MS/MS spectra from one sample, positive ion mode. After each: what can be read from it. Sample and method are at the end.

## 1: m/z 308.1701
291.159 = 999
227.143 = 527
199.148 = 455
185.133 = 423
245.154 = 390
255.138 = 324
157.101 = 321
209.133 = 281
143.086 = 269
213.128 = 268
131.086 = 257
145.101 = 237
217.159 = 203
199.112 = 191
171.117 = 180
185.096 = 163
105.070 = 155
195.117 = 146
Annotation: Tentative composition C13H26NO7+. A better scan would help confirm this. Some main peaks are unassigned, so the spectrum may be mixed. Eluted at 5.7 min.

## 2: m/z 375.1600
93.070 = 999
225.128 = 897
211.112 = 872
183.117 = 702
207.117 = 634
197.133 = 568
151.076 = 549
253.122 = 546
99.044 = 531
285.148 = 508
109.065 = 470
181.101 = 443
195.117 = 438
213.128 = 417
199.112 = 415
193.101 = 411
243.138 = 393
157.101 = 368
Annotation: Reads as calcium adduct ion (CaC18H27N2O4+). Eluted at 5.7 min.

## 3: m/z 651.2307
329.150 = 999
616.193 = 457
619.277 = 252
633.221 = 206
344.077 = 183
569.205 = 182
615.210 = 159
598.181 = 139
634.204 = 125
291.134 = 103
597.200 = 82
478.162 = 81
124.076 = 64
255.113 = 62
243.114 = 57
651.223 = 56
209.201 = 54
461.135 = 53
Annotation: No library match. Candidate ion formulas, none certain: C30H37F2N4O8S+ (93% of fragment height); C32H35N4O11+ (90% of fragment height); C35H36N2NaO9+ (88% of fragment height). If right, neutral C30H36F2N4O8S, [M+H]+. Assuming C30H37F2N4O8S+: fragments: 634.204 C30H34F2N3O8S+, 633.221 C30H35F2N4O7S+, 616.193 C30H32F2N3O7S+, 615.210 C30H33F2N4O6S+, 598.181 C30H30F2N3O6S+, 597.200 C30H31F2N4O5S+, 209.201 C13H25N2+, 124.076 C7H10NO+. Neutral losses: NH3 to 634.204, H2O to 633.221, H2O + NH3 to 616.193, 2 H2O to 615.210. Eluted at 5.7 min.

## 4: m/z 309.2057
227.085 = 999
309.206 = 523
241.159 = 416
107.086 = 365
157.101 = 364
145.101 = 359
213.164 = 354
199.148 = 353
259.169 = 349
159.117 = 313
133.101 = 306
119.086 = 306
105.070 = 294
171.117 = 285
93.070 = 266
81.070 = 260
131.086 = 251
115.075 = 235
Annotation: The ion is C18H29O4+. Eluted at 5.7 min.
Peaks: 309.206 precursor | 259.169 C17H23O2+ loss of CH6O2 | 241.159 C17H21O+ loss of CH8O3 | 213.164 C16H21+ loss of C2H8O4 | 199.148 C15H19+ | 159.117 C12H15+ | 157.101 C12H13+ | 133.101 C10H13+ | 119.086 C9H11+ | 115.075 C6H11O2+ | 107.086 C8H11+ | 105.070 C8H9+ | 93.070 C7H9+ | 81.070 C6H9+

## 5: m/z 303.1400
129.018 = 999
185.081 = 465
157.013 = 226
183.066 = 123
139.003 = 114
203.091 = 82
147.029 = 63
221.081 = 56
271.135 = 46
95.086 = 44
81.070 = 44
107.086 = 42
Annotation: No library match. No formula scored well. Eluted at 5.7 min.

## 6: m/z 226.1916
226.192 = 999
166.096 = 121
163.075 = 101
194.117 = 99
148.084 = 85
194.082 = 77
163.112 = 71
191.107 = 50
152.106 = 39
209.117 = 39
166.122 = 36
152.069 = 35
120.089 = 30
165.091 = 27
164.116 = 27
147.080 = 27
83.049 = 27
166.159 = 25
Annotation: Tentative composition C12H24N3O+. This ion alone may not settle the call. Eluted at 5.8 min.

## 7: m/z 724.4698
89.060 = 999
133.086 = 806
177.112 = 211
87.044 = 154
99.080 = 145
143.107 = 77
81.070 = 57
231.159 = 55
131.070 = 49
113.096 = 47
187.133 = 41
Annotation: Tentative composition C32H70NO16+. Eluted at 5.8 min.
Possible structures for C32H66O16 [M+NH4]+ (probability): OCCOCCOCCOCCOCCOCCOCCOCCCCOCCOCCOCCOCCOCCOCCOCCO (in silico), p=11% | CCOCCOCCOCCOCCOCCOCCOCCOCCOCCOCCOCCOCCOCCOCCOCCO, p=4% | other, p=85%
Peaks: 231.159 C12H23O4+ | 187.133 C10H19O3+ | 177.112 C8H17O4+ | 143.107 C8H15O2+ | 133.086 C6H13O3+ | 131.070 C6H11O3+ | 113.096 C7H13O+ | 99.080 C6H11O+ | 89.060 C4H9O2+ | 87.044 C4H7O2+ | 81.070 C6H9+

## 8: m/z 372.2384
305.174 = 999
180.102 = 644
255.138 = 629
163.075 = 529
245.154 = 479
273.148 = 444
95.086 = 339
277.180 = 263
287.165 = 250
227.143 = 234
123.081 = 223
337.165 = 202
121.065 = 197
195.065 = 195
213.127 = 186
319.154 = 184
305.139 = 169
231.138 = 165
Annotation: The ion is C19H34NO6+. Eluted at 5.8 min.
Peaks: 287.165 C18H23O3+ loss of CH11NO3 | 277.180 C17H25O3+ loss of C2H9NO3 | 273.148 C17H21O3+ loss of C2H13NO3 | 255.138 C17H19O2+ | 245.154 C16H21O2+ | 227.143 C16H19O+ | 195.065 C10H11O4+ | 180.102 C10H14NO2+ | 163.075 C10H11O2+ | 123.081 C8H11O+ | 121.065 C8H9O+ | 95.086 C7H11+

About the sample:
Source given for the study: environmental samples
MS platform: Q Exactive
Preparation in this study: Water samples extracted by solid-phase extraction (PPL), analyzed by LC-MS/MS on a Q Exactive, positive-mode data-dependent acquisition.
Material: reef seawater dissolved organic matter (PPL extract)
Setting: coral reef, Moorea
Extract: solid-phase extraction (PPL)
Data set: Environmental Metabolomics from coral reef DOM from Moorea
